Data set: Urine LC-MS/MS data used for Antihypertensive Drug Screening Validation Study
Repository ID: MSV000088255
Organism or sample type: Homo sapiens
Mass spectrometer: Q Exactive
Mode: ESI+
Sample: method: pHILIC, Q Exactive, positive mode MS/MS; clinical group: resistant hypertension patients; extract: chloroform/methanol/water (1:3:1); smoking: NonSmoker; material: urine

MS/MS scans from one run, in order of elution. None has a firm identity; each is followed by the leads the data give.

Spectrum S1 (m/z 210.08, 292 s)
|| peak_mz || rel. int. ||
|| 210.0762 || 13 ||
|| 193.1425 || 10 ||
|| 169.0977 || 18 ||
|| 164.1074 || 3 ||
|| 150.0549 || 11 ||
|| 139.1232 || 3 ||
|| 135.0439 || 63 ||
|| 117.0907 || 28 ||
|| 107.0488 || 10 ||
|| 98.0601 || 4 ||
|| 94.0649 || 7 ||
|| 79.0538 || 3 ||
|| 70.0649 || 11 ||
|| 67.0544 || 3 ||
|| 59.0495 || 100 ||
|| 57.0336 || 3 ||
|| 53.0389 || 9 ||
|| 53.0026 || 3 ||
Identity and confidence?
By mass alone: 117.0907 C6H13O2+, 94.0649 C6H8N+, 70.0649 C4H8N+, 59.0495 C3H7O+, 53.0389 C4H5+.

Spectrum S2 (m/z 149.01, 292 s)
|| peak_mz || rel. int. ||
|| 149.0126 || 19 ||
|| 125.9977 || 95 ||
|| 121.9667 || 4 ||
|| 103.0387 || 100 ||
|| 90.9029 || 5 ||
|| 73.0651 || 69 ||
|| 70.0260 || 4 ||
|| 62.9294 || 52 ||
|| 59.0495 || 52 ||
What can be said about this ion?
Unassigned.

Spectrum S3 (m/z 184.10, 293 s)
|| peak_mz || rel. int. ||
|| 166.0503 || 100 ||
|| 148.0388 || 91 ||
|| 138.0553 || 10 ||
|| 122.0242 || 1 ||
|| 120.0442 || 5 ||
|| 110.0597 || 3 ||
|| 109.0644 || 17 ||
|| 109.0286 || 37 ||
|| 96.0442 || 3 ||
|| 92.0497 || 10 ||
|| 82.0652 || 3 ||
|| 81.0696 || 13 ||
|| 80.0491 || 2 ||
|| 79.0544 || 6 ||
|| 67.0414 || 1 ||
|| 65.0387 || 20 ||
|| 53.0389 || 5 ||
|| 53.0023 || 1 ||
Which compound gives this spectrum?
No confident match or formula.

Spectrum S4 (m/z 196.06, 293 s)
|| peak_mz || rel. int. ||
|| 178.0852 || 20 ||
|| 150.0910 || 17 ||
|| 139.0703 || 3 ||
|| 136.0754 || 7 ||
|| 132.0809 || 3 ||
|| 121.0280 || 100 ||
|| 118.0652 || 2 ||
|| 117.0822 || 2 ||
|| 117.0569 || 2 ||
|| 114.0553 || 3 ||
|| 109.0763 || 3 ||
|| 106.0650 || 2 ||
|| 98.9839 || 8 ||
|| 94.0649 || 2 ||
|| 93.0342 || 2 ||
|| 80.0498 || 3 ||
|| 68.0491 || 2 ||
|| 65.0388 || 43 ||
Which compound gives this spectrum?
By mass alone: 136.0754 C8H10NO+, 121.0280 C7H5O2+, 65.0388 C5H5+.

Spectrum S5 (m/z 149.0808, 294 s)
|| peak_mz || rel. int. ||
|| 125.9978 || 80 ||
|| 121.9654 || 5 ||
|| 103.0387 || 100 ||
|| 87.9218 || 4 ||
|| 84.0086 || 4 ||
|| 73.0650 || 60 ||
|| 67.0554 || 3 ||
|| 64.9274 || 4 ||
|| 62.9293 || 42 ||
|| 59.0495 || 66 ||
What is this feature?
By mass alone: 103.0387 C4H7O3+, 73.0650 C4H9O+, 59.0495 C3H7O+.

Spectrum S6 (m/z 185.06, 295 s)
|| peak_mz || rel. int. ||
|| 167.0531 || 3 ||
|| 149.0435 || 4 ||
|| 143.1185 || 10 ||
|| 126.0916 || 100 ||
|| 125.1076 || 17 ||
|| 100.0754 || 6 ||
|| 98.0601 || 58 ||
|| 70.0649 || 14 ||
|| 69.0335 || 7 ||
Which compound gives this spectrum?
By mass alone: 70.0649 C4H8N+.

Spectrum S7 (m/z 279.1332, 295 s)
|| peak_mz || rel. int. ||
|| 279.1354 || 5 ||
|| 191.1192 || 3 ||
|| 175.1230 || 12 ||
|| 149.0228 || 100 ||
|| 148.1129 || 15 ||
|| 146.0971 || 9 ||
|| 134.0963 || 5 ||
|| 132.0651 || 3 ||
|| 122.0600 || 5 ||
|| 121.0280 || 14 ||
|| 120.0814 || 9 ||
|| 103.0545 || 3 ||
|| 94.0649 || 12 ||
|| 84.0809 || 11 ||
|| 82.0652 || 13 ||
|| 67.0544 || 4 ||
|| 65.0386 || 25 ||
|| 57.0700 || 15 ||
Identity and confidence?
By mass alone: 134.0963 C9H12N+, 121.0280 C7H5O2+, 94.0649 C6H8N+, 84.0809 C5H10N+, 82.0652 C5H8N+, 65.0386 C5H5+, 57.0700 C4H9+.

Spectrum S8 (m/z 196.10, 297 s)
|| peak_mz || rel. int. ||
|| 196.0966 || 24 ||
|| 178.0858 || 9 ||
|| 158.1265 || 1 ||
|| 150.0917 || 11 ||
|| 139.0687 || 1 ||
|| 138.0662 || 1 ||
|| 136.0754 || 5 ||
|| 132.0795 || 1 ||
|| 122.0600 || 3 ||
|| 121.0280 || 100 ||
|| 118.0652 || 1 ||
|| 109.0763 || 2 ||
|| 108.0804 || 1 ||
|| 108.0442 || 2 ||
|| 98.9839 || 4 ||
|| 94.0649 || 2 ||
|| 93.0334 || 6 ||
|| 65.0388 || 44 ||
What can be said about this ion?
Unassigned.

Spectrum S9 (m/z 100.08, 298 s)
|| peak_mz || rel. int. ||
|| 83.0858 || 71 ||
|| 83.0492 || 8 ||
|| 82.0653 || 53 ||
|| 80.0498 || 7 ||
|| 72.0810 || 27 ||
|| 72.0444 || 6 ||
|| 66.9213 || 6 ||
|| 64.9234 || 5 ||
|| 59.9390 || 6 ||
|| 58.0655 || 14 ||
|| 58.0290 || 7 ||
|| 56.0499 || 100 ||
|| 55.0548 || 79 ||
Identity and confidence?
No confident match or formula.

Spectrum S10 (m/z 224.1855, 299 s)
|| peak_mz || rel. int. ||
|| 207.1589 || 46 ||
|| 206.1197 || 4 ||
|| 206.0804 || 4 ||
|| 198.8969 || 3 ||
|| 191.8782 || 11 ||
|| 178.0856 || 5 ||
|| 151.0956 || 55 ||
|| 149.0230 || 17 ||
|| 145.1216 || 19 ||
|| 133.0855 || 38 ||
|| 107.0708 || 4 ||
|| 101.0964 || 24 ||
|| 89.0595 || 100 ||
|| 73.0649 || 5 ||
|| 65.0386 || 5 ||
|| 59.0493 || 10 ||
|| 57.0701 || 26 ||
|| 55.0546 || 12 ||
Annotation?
No confident match or formula.

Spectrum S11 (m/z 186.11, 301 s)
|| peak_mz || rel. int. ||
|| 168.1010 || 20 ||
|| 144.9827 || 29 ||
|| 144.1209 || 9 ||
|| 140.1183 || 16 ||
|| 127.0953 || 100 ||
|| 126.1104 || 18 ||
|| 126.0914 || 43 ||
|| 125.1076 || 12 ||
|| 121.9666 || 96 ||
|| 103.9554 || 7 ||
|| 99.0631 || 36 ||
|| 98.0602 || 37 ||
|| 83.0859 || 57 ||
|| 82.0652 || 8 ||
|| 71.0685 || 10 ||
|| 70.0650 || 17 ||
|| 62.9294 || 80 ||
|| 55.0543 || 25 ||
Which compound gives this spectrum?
By mass alone: 140.1183 C7H14N3+.

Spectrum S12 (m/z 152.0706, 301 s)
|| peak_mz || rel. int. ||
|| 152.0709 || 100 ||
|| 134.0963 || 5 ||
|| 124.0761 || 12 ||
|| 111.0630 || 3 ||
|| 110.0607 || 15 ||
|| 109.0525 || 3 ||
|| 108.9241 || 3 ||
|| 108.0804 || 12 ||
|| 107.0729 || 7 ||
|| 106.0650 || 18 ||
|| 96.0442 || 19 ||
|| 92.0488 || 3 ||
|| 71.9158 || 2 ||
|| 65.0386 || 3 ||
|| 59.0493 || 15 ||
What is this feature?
By mass alone: 124.0761 C7H10NO+, 108.0804 C7H10N+, 106.0650 C7H8N+, 96.0442 C5H6NO+, 65.0386 C5H5+, 59.0493 C3H7O+.

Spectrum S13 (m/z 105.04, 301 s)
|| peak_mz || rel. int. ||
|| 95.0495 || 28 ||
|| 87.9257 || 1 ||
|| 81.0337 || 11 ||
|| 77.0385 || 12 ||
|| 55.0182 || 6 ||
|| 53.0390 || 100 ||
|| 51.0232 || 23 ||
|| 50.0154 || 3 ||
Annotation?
Not annotated.

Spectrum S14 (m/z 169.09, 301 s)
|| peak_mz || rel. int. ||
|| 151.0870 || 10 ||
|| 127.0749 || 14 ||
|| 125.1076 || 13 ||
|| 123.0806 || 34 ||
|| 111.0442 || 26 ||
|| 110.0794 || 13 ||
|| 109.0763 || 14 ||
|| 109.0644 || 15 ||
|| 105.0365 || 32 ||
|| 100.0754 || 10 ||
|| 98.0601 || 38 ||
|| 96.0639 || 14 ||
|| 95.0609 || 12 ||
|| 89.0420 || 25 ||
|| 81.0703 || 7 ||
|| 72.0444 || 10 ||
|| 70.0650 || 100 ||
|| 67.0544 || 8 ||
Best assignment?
Unassigned.

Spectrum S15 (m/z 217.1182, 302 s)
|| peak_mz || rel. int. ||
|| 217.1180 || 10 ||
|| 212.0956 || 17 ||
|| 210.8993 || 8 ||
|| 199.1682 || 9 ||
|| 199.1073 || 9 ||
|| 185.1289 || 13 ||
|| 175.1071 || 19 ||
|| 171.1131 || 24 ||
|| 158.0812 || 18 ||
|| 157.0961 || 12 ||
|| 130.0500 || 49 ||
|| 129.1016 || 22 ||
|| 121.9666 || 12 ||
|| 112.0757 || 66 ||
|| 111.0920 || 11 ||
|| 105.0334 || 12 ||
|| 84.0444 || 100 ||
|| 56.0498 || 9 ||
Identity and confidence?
By mass alone: 171.1131 C8H15N2O2+, 158.0812 C7H12NO3+, 130.0500 C5H8NO3+, 112.0757 C6H10NO+, 111.0920 C6H11N2+, 84.0444 C4H6NO+, 56.0498 C3H6N+.

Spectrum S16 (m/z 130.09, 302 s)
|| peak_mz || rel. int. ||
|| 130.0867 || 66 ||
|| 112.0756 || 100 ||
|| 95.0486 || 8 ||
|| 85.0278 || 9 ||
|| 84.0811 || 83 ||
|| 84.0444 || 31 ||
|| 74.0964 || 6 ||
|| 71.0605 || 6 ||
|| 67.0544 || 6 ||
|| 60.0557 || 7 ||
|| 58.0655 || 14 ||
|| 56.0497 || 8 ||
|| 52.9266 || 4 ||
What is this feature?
Unknown.

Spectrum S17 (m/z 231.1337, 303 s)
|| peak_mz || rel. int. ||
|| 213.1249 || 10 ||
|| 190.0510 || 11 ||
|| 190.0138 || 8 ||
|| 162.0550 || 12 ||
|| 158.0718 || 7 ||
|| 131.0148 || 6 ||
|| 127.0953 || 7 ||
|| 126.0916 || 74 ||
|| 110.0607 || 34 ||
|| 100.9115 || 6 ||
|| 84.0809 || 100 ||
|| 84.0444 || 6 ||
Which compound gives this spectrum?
By mass alone: 126.0916 C7H12NO+, 84.0809 C5H10N+, 84.0444 C4H6NO+.

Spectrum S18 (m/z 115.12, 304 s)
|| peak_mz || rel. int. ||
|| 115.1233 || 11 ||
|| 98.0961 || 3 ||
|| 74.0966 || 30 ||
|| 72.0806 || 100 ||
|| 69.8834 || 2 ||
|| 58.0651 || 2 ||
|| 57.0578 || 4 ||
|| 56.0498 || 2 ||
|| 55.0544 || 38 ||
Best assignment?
Not annotated.

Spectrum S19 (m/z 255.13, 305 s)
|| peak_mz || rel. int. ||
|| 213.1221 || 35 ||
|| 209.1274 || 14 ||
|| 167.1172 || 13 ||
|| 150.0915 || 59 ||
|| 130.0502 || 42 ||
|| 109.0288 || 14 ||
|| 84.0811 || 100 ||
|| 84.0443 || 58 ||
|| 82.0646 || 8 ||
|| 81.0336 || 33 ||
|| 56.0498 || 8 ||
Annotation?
By mass alone: 130.0502 C5H8NO3+, 84.0811 C5H10N+, 84.0443 C4H6NO+, 56.0498 C3H6N+.

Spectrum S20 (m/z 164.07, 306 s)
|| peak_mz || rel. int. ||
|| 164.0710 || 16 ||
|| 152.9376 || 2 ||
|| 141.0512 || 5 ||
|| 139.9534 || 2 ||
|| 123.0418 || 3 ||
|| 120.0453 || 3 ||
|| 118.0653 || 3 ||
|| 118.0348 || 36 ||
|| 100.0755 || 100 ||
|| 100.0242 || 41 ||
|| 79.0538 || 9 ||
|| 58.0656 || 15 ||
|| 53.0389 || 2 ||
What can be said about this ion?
By mass alone: 100.0755 C5H10NO+, 79.0538 C6H7+, 58.0656 C3H8N+.

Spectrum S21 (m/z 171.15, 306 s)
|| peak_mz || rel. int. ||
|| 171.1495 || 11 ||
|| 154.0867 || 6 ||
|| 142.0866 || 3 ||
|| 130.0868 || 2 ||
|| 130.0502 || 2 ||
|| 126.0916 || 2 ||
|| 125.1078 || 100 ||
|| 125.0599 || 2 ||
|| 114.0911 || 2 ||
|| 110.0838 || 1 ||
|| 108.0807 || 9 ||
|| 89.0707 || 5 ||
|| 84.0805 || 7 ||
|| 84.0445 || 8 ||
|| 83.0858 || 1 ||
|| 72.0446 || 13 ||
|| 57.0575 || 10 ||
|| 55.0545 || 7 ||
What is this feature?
By mass alone: 125.1078 C7H13N2+, 89.0707 C3H9N2O+, 84.0805 C5H10N+, 84.0445 C4H6NO+, 72.0446 C3H6NO+, 55.0545 C4H7+.

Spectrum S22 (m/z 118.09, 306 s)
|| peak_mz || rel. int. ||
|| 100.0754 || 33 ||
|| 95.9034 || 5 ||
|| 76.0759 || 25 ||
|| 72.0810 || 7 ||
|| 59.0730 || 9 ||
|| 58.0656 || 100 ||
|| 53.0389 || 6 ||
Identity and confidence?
No annotation.

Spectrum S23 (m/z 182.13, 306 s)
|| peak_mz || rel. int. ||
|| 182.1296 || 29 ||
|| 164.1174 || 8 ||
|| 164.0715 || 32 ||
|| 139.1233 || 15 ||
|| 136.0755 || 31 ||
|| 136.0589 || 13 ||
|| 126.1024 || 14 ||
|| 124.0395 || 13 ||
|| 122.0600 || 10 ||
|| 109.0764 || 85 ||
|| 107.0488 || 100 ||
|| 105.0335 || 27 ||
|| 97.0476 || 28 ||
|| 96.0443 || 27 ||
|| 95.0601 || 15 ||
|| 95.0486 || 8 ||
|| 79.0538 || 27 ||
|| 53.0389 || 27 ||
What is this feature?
By mass alone: 139.1233 C8H15N2+, 136.0755 C8H10NO+, 126.1024 C6H12N3+, 122.0600 C7H8NO+, 109.0764 C6H9N2+, 107.0488 C7H7O+, 96.0443 C5H6NO+, 95.0601 C5H7N2+, 79.0538 C6H7+, 53.0389 C4H5+.

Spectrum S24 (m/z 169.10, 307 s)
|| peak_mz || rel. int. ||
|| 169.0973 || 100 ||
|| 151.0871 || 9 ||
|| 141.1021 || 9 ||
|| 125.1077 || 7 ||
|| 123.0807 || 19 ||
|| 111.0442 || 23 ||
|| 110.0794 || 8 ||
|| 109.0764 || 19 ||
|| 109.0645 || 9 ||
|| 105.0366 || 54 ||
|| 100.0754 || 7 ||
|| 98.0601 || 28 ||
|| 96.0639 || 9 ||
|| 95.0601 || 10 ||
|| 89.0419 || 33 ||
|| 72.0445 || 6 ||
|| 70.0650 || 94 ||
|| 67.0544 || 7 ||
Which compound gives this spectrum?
By mass alone: 67.0544 C5H7+.

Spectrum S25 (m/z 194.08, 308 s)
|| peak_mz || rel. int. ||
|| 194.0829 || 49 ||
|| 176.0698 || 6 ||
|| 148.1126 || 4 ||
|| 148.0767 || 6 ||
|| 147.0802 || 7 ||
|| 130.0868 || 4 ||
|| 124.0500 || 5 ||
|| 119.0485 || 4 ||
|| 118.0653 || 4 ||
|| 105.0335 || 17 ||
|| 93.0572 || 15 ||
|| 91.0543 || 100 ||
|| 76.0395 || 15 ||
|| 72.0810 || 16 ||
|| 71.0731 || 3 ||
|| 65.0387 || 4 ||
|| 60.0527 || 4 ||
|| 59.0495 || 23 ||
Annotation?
By mass alone: 91.0543 C7H7+, 76.0395 C2H6NO2+, 72.0810 C4H10N+, 59.0495 C3H7O+.
